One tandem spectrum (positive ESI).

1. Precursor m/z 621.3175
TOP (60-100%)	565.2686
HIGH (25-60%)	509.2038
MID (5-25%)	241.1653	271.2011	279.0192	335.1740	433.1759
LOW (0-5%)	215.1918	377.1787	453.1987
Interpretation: Ion formula C33H51O7P2+; adduct and structure open. This scan alone may not settle the call. Retention 9.9 min.

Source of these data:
Sample origin: Mus musculus
Mass spectrometer: LTQ Orbitrap Velos
Preparation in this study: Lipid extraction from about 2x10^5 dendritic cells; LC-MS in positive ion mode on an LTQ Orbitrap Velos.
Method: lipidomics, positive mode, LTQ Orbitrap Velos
Treatment: West Nile virus wild type (WNV-NY)
Time: 12 h
Material: dendritic cells
Dataset: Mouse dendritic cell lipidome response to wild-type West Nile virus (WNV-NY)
